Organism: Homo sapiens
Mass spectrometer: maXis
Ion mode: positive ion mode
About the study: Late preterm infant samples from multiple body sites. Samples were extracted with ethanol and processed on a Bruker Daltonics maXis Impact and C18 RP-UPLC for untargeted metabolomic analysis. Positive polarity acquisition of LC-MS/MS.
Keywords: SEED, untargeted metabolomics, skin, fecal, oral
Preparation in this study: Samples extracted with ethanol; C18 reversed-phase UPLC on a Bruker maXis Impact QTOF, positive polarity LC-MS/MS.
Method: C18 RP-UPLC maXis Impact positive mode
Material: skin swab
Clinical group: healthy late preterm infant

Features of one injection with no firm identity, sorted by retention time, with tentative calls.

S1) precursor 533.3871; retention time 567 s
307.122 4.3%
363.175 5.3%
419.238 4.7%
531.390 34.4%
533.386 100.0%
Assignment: Best ion formula, uncertain: C30H54NaO6+. This ion alone may not settle the call.

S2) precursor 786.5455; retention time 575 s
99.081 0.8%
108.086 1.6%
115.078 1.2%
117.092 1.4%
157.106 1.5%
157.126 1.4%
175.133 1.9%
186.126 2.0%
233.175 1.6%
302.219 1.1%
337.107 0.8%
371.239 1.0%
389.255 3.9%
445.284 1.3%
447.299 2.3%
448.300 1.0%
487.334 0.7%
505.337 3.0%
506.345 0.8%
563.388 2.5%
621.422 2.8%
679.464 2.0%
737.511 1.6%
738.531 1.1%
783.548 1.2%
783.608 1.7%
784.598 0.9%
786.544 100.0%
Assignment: Best ion formula, uncertain: C44H78NNaO7P+. This ion alone may not settle the call. Confidence 0.75.
Fragment ions: m/z 786.544 precursor; m/z 233.175 C12H25O4+; m/z 175.133 C9H19O3+; m/z 117.092 C6H13O2+; m/z 99.081 C6H11O+

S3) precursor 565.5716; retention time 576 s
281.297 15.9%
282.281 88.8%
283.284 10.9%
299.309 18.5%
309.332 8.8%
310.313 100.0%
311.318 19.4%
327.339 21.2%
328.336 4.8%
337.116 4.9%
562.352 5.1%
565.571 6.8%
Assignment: [M+H]+ of C36H72N2O2; probably N-[2-(hexadecanoylamino)ethyl]octadecanamide, CCCCCCCCCCCCCCCCCC(=O)NCCNC(=O)CCCCCCCCCCCCCCC or a near isomer. Class: Fatty Acyls. Confidence 0.73.
Fragment ions: m/z 565.571 precursor; m/z 327.339 C20H43N2O+; m/z 310.313 C20H40NO+; m/z 299.309 C18H39N2O+; m/z 282.281 C18H36NO+; m/z 281.297 C18H37N2+
Ranked candidates for C36H72N2O2 [M+H]+: N-[2-(hexadecanoylamino)ethyl]octadecanamide, CCCCCCCCCCCCCCCCCC(=O)NCCNC(=O)CCCCCCCCCCCCCCC, p=0.73; something else, p=0.27

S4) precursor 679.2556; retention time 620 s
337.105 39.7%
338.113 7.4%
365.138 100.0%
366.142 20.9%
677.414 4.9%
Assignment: Ranked ion formulas (unconfirmed): C40H39O10+ (91% of fragment height). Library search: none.

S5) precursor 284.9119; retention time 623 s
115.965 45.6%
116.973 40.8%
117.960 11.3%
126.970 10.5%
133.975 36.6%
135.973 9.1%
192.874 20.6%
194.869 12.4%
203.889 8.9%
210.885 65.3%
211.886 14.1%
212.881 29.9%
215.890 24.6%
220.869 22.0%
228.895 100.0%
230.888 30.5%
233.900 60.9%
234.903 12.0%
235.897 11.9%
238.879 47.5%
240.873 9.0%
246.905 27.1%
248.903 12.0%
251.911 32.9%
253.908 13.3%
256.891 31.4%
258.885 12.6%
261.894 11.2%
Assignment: Likely inorganic or metal-containing ion. Confidence 0.80.

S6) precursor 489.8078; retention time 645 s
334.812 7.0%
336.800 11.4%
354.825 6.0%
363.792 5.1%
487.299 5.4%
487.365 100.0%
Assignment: Likely inorganic or metal-containing ion. Confidence 0.80.

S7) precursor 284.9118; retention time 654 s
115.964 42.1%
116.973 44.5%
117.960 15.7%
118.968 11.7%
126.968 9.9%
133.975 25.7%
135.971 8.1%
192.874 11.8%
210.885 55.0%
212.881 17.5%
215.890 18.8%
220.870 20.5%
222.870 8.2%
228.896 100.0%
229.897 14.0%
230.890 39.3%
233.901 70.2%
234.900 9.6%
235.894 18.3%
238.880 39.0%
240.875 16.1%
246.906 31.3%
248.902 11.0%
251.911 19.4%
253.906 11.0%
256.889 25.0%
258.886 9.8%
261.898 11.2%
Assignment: Likely inorganic or metal-containing ion. Confidence 0.80.

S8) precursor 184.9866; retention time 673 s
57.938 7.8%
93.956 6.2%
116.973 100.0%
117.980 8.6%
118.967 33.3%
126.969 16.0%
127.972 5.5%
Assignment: Likely inorganic or metal-containing ion. Confidence 0.80.

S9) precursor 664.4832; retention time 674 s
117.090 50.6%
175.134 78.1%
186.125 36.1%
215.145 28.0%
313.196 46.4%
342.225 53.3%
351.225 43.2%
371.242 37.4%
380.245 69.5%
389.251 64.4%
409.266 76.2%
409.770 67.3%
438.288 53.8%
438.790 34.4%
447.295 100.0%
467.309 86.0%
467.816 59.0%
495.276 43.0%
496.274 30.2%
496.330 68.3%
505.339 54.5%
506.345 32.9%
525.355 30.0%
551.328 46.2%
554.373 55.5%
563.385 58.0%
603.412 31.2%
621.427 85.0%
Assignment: Ranked ion formulas (unconfirmed): C35H70NO8S+ (81% of fragment height). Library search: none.

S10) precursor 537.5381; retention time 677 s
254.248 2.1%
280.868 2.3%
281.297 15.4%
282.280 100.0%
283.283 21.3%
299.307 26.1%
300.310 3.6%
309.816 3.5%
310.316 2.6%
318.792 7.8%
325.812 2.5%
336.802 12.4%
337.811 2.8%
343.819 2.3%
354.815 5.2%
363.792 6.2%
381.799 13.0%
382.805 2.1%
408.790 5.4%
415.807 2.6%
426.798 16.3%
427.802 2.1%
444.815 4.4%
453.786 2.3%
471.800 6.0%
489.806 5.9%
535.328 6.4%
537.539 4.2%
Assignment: [M+H]+ of C34H68N2O2; a weak lead is N-[2-(hexadecanoylamino)ethyl]hexadecanamide, CCCCCCCCCCCCCCCC(=O)NCCNC(=O)CCCCCCCCCCCCCCC or something close to it. Class: Fatty Acyls. Confidence 0.66.
Fragment ions: m/z 537.539 precursor; m/z 299.307 C18H39N2O+; m/z 282.280 C18H36NO+; m/z 281.297 C18H37N2+
Ranked candidates for C34H68N2O2 [M+H]+: N-[2-(hexadecanoylamino)ethyl]hexadecanamide, CCCCCCCCCCCCCCCC(=O)NCCNC(=O)CCCCCCCCCCCCCCC, p=0.66; something else, p=0.34

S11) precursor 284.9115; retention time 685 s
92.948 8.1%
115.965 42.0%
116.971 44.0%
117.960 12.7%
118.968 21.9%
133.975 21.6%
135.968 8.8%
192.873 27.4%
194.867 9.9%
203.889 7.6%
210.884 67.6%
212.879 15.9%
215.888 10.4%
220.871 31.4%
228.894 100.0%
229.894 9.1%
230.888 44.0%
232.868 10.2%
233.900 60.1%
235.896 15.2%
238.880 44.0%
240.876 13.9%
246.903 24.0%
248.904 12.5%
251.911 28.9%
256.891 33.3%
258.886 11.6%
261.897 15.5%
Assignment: Likely inorganic or metal-containing ion. Confidence 0.80.

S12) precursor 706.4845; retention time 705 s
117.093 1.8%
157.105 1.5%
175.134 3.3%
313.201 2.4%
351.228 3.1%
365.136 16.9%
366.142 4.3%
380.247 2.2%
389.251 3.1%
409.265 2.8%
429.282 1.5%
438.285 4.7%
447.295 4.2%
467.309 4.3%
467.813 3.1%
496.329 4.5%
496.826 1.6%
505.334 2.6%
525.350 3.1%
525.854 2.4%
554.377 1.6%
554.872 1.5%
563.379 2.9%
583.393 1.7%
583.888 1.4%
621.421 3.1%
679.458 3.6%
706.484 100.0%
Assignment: Fragments with one fitting formula: 117.093 C6H13O2+. Ranked ion formulas (unconfirmed): C40H69NO7P+ (91% of fragment height). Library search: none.

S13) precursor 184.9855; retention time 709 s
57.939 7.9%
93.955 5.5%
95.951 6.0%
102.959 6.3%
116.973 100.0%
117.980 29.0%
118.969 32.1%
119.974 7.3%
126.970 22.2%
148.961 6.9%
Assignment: Likely inorganic or metal-containing ion. Confidence 0.80.

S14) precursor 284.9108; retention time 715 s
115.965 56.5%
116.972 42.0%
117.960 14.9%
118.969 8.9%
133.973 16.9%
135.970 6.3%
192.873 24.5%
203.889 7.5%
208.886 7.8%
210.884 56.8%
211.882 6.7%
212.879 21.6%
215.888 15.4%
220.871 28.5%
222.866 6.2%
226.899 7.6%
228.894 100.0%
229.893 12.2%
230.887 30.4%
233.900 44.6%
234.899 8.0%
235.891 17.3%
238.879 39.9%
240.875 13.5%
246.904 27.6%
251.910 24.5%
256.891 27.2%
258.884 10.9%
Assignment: Likely inorganic or metal-containing ion. Confidence 0.80.

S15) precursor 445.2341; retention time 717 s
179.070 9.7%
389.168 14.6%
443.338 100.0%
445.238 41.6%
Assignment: Best ion formula, uncertain: C20H39NaO7P+. This ion alone may not settle the call. Some main peaks are unassigned, so the spectrum may be mixed.

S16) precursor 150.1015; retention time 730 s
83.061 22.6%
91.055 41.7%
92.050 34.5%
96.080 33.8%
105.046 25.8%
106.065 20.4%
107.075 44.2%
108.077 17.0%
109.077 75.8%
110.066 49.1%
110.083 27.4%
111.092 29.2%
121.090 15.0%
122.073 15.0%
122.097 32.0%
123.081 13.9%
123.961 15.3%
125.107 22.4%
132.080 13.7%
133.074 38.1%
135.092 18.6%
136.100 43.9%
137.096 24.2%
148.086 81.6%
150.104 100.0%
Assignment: Best ion formula, uncertain: C8H12N3+. A better scan would help confirm this. Confidence 0.87.
Fragment ions: m/z 150.104 precursor; m/z 111.092 C6H11N2+ (C2HN lost); m/z 109.077 C6H9N2+ (C2H3N lost); m/z 106.065 C7H8N+ (CH4N2 lost); m/z 105.046 C6H5N2+ (C2H7N lost); m/z 96.080 C6H10N+ (C2H2N2 lost); m/z 92.050 C6H6N+ (C2H6N2 lost); m/z 91.055 C7H7+ (CH5N3 lost); m/z 83.061 C4H7N2+ (C4H5N lost)

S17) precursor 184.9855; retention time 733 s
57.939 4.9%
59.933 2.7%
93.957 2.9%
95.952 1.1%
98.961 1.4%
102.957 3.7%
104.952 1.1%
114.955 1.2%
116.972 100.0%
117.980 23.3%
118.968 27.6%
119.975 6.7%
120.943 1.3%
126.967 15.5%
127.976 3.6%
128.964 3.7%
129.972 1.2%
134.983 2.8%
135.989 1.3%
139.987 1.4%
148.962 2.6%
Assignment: Likely inorganic or metal-containing ion. Confidence 0.80.

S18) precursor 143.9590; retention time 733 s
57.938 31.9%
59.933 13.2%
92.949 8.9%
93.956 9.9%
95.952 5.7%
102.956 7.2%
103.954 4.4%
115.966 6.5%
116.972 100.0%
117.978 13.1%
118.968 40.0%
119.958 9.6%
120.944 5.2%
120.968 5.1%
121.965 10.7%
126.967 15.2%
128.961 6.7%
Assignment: Likely inorganic or metal-containing ion. Confidence 0.80.

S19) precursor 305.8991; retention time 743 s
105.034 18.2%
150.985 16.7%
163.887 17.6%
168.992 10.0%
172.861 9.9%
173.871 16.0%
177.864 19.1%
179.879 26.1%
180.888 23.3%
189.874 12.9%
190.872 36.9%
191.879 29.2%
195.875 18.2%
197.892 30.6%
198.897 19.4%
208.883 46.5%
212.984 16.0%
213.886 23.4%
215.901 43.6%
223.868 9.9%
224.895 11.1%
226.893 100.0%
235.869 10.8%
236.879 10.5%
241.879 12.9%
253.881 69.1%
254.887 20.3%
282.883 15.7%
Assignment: Likely inorganic or metal-containing ion. Confidence 0.80.
